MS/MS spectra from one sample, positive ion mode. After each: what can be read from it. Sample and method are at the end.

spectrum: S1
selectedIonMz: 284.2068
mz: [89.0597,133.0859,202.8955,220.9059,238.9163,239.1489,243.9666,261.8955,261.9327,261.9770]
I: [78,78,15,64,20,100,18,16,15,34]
ion: ["C4H9O2+","C6H13O3+",null,null,null,"C10H23O6+ (loss of C2H7N)",null,null,null,null]
Assignment: Tentative composition C12H30NO6+. Confidence 0.57. Collision energy 20.

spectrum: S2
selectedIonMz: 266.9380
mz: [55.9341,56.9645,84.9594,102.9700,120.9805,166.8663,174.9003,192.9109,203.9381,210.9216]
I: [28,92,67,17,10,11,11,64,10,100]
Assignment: Likely inorganic or metal-containing ion. Confidence 0.80. Collision energy 50.

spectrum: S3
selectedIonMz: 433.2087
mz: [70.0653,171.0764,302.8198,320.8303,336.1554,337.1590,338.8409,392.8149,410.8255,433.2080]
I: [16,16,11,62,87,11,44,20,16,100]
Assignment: Tentative composition C21H29N4O6+. Collision energy 25.

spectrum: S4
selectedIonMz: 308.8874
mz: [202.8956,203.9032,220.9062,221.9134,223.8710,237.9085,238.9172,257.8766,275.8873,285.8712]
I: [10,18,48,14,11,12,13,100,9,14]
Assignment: Likely inorganic or metal-containing ion. Confidence 0.80. Collision energy 25.

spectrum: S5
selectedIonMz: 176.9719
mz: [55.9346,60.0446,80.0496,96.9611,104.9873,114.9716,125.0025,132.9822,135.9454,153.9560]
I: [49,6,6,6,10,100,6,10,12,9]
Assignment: Likely inorganic or metal-containing ion. Confidence 0.80. Collision energy 25.

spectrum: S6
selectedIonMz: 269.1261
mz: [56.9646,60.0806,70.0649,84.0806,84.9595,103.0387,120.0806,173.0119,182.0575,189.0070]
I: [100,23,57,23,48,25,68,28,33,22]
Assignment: Likely calcium adduct ion: CaC9H25O6+. Confidence 0.55. Collision energy 50.

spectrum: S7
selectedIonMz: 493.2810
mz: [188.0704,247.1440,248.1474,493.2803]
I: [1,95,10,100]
ion: [null,"C14H19N2O2+",null,"precursor"]
Assignment: Tentative composition C28H37N4O4+. Confidence 0.72. Collision energy 10.

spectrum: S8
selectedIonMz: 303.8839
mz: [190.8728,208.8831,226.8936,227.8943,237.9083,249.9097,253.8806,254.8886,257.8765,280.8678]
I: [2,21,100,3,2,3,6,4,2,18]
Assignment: Likely inorganic or metal-containing ion. Confidence 0.80. Collision energy 25.

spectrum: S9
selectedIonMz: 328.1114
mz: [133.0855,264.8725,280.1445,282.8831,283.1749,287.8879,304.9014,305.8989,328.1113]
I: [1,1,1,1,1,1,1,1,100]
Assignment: The ion is C17H18N3O2S+. A better scan would help confirm this. Collision energy 10.

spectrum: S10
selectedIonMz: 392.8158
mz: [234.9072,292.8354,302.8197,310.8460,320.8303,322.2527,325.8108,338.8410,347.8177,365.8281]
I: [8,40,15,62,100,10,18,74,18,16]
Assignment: Likely inorganic or metal-containing ion. Confidence 0.80. Collision energy 25.

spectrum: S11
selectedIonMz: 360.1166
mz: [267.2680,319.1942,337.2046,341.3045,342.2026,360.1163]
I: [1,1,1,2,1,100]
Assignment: The ion is C15H19N3NaO6+. A better scan would help confirm this. Collision energy 10.

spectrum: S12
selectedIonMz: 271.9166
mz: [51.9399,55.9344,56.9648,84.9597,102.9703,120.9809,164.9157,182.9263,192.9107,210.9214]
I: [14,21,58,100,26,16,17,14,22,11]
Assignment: Likely inorganic or metal-containing ion. Confidence 0.80. Collision energy 50.

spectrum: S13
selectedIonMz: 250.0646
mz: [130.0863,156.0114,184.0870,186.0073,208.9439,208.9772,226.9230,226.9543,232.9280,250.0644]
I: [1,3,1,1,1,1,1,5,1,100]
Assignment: Tentative composition C11H12N3O2S+. Collision energy 10.

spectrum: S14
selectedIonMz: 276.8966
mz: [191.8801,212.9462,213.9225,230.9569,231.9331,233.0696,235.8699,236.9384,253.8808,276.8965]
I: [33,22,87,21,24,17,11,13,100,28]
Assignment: Likely inorganic or metal-containing ion. Confidence 0.65. Collision energy 20.

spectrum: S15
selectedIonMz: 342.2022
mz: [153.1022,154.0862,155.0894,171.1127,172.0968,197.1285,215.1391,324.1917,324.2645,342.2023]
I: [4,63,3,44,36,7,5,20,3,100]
ion: ["C8H13N2O+","C8H12NO2+",null,"C8H15N2O2+","C8H14NO3+","C10H17N2O2+","C10H19N2O3+","C16H26N3O4+ (loss of H2O)",null,"precursor"]
Assignment: Tentative composition C16H28N3O5+. Confidence 0.54. Collision energy 25.

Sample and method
Study organism: Homo sapiens
Study: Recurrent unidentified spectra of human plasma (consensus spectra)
